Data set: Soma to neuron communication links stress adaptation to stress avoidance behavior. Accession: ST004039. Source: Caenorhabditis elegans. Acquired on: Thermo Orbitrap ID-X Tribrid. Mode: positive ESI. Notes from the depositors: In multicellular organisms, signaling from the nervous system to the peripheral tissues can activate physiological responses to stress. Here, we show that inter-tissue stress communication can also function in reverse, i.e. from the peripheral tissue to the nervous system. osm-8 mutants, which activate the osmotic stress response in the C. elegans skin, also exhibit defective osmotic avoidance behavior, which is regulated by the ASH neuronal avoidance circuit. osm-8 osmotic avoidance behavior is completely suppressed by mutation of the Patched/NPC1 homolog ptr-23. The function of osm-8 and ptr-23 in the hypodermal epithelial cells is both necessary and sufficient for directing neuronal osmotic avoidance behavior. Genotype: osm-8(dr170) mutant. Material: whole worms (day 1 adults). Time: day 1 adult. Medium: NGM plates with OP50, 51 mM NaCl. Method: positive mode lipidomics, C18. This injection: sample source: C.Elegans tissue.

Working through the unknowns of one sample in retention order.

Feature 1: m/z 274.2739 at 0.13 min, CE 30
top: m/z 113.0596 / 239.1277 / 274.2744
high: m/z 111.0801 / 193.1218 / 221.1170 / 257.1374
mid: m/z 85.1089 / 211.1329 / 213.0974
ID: Tentative composition C16H36NO2+. Much of the strong signal is not assigned to this ion. The spectrum may be mixed.

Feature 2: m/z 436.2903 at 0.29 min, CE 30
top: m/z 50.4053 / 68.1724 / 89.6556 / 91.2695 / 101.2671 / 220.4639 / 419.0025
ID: Tentative composition C21H42NO8+. This ion alone may not settle the call. Much of the strong signal is not assigned to this ion. The spectrum may be mixed.

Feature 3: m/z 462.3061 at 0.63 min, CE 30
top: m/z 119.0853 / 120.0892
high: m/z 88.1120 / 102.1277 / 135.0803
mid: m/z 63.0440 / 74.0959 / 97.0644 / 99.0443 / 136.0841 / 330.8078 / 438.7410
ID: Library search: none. No confident formula. By mass alone: 135.0803 C9H11O+, 119.0853 C9H11+, 102.1277 C6H16N+, 99.0443 C5H7O2+, 97.0644 C6H9O+, 88.1120 C5H14N+, 74.0959 C4H12N+, 63.0440 C2H7O2+. The spectrum may be mixed.

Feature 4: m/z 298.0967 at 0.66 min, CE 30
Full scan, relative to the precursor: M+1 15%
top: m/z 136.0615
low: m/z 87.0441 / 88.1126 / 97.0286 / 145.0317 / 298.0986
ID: Tentatively 5'-methylthioadenosine, CSCC1OC(n2cnc3c(N)ncnc32)C(O)C1O or a related isomer (C11H15N5O3S, [M+H]+). (p = 0.66).
Candidates for C11H15N5O3S [M+H]+, with the chance of each: 5'-methylthioadenosine, CSCC1OC(n2cnc3c(N)ncnc32)C(O)C1O: 0.34; none of these: 0.66

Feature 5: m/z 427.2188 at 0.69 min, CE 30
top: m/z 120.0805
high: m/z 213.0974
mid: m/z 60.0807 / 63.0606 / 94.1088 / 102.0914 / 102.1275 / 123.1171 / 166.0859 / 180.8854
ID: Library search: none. Candidate ion formulas, none certain: C19H31N4O7+ (71% of fragment height). By mass alone: 120.0805 C8H10N+, 102.1275 C6H16N+, 102.0914 C5H12NO+, 60.0807 C3H10N+. Possible markers: 120.0805 (phenylalanine immonium). The spectrum may be mixed.

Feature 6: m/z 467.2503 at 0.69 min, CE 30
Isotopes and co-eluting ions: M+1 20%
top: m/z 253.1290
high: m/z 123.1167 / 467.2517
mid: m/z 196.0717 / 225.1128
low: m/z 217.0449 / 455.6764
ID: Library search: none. Candidate ion formulas, none certain: C22H35N4O7+ (91% of fragment height). By mass alone: 123.1167 C9H15+.

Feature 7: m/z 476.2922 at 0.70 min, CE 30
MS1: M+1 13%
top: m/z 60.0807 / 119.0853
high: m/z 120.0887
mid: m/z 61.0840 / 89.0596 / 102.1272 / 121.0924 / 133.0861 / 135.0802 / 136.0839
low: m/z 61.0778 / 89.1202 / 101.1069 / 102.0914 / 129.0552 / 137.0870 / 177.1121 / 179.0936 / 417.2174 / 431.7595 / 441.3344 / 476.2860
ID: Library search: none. No confident formula. By mass alone: 135.0802 C9H11O+, 133.0861 C6H13O3+, 119.0853 C9H11+, 102.1272 C6H16N+, 89.0596 C4H9O2+, 60.0807 C3H10N+. Possible markers: 133.0861 (polyethylene glycol unit), 89.0596 (polyethylene glycol unit).

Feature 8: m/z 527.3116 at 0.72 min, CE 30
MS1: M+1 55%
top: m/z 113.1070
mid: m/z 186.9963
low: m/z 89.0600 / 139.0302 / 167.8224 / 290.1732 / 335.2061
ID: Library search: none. No confident formula. By mass alone: 113.1070 C6H13N2+, 89.0600 C4H9O2+.

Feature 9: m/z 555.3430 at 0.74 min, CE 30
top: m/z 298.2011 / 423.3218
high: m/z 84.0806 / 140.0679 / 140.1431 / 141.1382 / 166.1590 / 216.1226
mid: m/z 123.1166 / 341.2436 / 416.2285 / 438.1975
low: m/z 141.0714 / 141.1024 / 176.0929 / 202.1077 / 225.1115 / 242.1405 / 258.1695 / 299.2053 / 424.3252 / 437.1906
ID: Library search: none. Candidate ion formulas, none certain: C32H47N2O6+ (76% of fragment height). By mass alone: 166.1590 C11H20N+, 141.1382 C8H17N2+, 141.1024 C7H13N2O+, 140.1431 C9H18N+, 123.1166 C9H15+, 84.0806 C5H10N+. Possible markers: 84.0806 (lysine or pipecolate immonium). The spectrum may be mixed.

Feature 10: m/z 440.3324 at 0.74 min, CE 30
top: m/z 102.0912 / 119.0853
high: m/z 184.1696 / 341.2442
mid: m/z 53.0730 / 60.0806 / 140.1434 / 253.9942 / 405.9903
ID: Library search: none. No confident formula. By mass alone: 140.1434 C9H18N+, 119.0853 C9H11+, 102.0912 C5H12NO+, 60.0806 C3H10N+.

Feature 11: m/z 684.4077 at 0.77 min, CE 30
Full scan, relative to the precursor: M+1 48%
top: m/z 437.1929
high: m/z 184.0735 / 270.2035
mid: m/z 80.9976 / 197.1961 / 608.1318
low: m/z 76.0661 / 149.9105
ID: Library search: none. Candidate ion formulas, none certain: C37H59NNaO9+ (61% of fragment height). Top candidate: [M+Na]+ of C37H59NO9.

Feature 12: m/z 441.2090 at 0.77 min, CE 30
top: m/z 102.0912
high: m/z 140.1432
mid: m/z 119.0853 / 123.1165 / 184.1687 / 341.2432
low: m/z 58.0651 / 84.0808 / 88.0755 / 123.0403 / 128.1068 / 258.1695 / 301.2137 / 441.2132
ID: Tentative composition C20H34NaO9+. This ion alone may not settle the call. The spectrum may be mixed.

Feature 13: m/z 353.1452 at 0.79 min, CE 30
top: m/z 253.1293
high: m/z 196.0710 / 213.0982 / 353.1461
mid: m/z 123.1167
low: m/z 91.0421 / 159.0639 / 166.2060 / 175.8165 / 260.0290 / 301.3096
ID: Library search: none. Candidate ion formulas, none certain: C15H21N4O6+ (72% of fragment height). By mass alone: 123.1167 C9H15+. The spectrum may be mixed.

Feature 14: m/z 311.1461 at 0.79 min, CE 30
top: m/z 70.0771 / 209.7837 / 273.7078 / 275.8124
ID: Tentative composition C14H24NaO6+. This ion alone may not settle the call. The spectrum may be mixed.

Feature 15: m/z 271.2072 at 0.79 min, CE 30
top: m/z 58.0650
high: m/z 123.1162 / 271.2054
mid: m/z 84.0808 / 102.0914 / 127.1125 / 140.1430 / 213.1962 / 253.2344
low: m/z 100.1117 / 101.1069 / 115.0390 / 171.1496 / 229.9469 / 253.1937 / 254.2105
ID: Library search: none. No confident formula. By mass alone: 123.1162 C9H15+, 58.0650 C3H8N+. The spectrum may be mixed.

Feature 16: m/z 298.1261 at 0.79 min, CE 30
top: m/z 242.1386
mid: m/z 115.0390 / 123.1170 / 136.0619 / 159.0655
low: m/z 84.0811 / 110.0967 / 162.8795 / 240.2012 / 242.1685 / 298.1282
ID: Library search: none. Candidate ion formulas, none certain: C12H21NNaO6+ (70% of fragment height). By mass alone: 136.0619 C5H6N5+, 115.0390 C5H7O3+, 110.0967 C7H12N+, 84.0811 C5H10N+. Possible markers: 136.0619 (protonated adenine).

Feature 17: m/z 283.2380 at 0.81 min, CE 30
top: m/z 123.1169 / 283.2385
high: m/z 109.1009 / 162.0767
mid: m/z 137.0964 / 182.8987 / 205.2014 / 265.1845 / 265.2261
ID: Fragment formulas: 265.2261 C16H29N2O+, 137.0964 C9H13O+, 123.1169 C9H15+, 109.1009 C8H13+. Tentative composition C16H31N2O2+. (p = 0.64) The spectrum may be mixed.

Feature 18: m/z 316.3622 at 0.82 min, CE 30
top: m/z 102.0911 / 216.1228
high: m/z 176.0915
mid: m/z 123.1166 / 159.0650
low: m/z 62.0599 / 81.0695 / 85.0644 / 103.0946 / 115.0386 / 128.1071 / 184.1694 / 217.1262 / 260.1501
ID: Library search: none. No confident formula. By mass alone: 102.0911 C5H12NO+, 62.0599 C2H8NO+. The spectrum may be mixed.

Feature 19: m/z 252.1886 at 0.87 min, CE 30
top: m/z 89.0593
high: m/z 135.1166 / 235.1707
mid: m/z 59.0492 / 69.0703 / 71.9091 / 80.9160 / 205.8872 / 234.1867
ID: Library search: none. No confident formula. The spectrum may be mixed.

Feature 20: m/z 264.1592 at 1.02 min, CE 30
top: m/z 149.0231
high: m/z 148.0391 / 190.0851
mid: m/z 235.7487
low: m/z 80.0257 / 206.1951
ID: Likely formula C15H21NO3 ([M+H]+, ion C15H22NO3+). (p = 0.79) The spectrum may be mixed.

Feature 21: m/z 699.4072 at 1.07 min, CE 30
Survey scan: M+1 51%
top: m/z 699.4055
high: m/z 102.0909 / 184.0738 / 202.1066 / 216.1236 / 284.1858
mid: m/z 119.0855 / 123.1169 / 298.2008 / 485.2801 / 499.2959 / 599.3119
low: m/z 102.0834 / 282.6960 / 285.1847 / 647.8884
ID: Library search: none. No confident formula. By mass alone: 123.1169 C9H15+, 119.0855 C9H11+, 102.0909 C5H12NO+.

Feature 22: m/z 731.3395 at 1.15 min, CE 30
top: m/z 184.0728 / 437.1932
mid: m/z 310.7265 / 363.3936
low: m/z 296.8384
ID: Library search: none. Candidate ion formulas, none certain: C40H52NaO11+ (67% of fragment height).
